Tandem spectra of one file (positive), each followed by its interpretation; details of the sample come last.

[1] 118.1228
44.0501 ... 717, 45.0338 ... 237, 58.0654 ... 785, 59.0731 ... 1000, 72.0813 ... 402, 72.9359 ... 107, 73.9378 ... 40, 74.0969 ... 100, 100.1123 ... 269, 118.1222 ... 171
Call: [M+H]+ of C6H15NO, probably N,N-Diethylethanolamine, CCN(CC)CCO. Likely class: Organonitrogen compounds. RT 9.8 min.
Candidates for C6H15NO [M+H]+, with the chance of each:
- N,N-Diethylethanolamine, CCN(CC)CCO 80%
- none of these 20%
Assigned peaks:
- 118.1222 C6H16NO+ precursor
- 100.1123 C6H14N+ (loss of H2O)
- 74.0969 C4H12N+ (loss of C2H4O)
- 72.0813 C4H10N+ (loss of C2H6O)
- 58.0654 C3H8N+ (loss of C3H8O)
- 45.0338 C2H5O+ (loss of C4H11N)
- 44.0501 C2H6N+ (loss of C4H10O)

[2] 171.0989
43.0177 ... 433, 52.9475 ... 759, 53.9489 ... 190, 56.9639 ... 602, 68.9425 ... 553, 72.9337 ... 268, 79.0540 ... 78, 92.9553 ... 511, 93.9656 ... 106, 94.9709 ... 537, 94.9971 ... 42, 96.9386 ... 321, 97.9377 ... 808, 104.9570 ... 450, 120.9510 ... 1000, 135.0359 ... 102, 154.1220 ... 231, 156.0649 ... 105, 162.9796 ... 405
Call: Unknown. RT 9.8 min.

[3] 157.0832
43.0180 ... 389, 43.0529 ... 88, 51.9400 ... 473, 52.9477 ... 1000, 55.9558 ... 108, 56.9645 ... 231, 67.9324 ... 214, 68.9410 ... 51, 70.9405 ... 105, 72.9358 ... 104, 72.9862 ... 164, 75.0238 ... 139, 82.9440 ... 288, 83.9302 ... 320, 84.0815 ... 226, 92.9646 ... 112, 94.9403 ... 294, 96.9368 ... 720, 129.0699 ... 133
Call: Likely inorganic or metal-containing ion. RT 9.8 min.

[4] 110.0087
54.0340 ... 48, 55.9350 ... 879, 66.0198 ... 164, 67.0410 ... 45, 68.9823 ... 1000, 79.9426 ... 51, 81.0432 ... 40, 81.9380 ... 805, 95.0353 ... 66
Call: Likely inorganic or metal-containing ion. RT 10.1 min.

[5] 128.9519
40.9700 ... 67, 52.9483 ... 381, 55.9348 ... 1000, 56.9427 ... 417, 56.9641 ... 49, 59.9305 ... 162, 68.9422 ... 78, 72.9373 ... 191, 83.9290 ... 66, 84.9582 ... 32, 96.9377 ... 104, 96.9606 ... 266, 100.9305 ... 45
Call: Likely inorganic or metal-containing ion. RT 10.1 min.

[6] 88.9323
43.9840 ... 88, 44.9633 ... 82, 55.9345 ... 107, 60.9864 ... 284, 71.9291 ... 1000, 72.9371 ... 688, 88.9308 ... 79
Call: Likely inorganic or metal-containing ion. RT 10.2 min.

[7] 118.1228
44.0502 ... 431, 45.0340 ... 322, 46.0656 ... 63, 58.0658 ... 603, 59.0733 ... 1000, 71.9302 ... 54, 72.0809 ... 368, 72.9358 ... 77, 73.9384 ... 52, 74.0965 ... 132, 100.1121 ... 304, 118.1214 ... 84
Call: [M+H]+ of C6H15NO, probably N,N-Diethylethanolamine, CCN(CC)CCO. Likely class: Organonitrogen compounds. RT 10.3 min.
Candidates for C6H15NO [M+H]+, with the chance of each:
- N,N-Diethylethanolamine, CCN(CC)CCO 80%
- none of these 20%
Assigned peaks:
- 118.1214 C6H16NO+ precursor
- 100.1121 C6H14N+ (loss of H2O)
- 74.0965 C4H12N+ (loss of C2H4O)
- 72.0809 C4H10N+ (loss of C2H6O)
- 58.0658 C3H8N+ (loss of C3H8O)
- 46.0656 C2H8N+ (loss of C4H8O)
- 45.0340 C2H5O+ (loss of C4H11N)
- 44.0502 C2H6N+ (loss of C4H10O)

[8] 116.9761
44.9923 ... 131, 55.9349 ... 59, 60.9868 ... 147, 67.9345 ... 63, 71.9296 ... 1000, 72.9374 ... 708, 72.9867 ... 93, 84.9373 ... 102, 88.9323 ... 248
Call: Likely inorganic or metal-containing ion. RT 10.3 min.

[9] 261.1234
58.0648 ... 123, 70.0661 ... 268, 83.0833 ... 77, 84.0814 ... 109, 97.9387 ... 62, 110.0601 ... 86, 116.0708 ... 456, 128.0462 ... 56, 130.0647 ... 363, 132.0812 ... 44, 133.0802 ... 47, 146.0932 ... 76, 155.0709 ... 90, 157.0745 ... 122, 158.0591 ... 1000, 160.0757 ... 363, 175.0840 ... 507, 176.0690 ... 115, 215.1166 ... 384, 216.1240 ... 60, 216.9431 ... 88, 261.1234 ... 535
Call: Ion C14H17N2O3+, likely [M+H]+ of C14H16N2O3; structure open. Likely class: Carboxylic acids and derivatives. RT 10.3 min.
Candidates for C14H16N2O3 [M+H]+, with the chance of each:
- CC1(C)NC(C(=O)O)CC12C(O)=Nc1ccccc12 (in silico) 13%
- CCC1NC(C(=O)O)CC12C(=O)Nc1ccccc12 (in silico) 5%
- none of these 82%
Assigned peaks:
- 261.1234 C14H17N2O3+ precursor
- 215.1166 C13H15N2O+ (loss of CH2O2)
- 160.0757 C10H10NO+
- 158.0591 C10H8NO+
- 155.0709 C8H11O3+
- 132.0812 C9H10N+
- 130.0647 C9H8N+
- 116.0708 C5H10NO2+
- 110.0601 C6H8NO+
- 84.0814 C5H10N+
- 58.0648 C3H8N+

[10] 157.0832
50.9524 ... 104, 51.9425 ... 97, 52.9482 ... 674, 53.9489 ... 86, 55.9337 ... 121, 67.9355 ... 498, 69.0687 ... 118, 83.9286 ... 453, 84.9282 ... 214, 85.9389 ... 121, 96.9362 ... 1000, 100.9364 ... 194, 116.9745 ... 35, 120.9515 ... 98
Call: Likely inorganic or metal-containing ion. RT 10.4 min.

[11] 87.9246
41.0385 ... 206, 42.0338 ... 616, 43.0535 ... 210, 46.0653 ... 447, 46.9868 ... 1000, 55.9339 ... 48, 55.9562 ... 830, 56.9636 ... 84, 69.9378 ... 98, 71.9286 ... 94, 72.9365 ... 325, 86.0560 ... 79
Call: Likely inorganic or metal-containing ion. RT 10.4 min.

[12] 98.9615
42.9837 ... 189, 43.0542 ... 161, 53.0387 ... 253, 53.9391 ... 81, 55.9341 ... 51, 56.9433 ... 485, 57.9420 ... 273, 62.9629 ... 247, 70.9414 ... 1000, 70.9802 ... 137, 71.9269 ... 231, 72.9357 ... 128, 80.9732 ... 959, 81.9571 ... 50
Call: Likely inorganic or metal-containing ion. RT 10.5 min.

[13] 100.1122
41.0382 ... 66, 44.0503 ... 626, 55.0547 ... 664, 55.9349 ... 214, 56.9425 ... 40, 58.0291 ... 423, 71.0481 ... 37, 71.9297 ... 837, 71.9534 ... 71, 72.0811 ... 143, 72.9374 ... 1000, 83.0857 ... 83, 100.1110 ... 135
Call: Ion C6H14N+, likely [M+H]+ of C6H13N; structure open. Some main peaks are unassigned, so the spectrum may be mixed. RT 10.7 min.

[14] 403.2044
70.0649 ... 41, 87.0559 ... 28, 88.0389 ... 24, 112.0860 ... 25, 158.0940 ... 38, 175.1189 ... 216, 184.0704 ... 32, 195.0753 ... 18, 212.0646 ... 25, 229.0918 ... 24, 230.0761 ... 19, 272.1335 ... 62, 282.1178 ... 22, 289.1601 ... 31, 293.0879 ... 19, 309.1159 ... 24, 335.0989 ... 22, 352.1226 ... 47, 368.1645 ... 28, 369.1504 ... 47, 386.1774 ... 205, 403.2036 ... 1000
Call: Tentatively Asn-Asn-Arg, NC(=O)CC(N)C(=O)NC(CC(N)=O)C(=O)NC(CCCN=C(N)N)C(=O)O or a related isomer (C14H26N8O6, [M+H]+). RT 10.7 min.
Candidates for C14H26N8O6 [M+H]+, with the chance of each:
- Asn-Asn-Arg, NC(=O)CC(N)C(=O)NC(CC(N)=O)C(=O)NC(CCCN=C(N)N)C(=O)O 58%
- none of these 42%
Assigned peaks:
- 403.2036 C14H27N8O6+ precursor
- 386.1774 C14H24N7O6+ (loss of NH3)
- 309.1159 C11H15N7O4+•
- 289.1601 C10H21N6O4+
- 230.0761 C8H12N3O5+
- 229.0918 C8H13N4O4+
- 212.0646 C6H8N6O3+•
- 195.0753 C9H11N2O3+
- 184.0704 C7H10N3O3+
- 175.1189 C6H15N4O2+
- 112.0860 C5H10N3+
- 88.0389 C3H6NO2+
- 87.0559 C3H7N2O+
- 70.0649 C4H8N+

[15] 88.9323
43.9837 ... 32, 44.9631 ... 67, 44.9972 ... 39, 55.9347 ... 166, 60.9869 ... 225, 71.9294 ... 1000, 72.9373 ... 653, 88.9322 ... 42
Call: Likely inorganic or metal-containing ion. RT 10.7 min.

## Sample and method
Sample origin: Homo sapiens
Instrument: 6545 Q-TOF LC/MS
Study: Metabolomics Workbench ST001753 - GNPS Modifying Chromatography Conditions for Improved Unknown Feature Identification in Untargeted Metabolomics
Keywords: GNPS
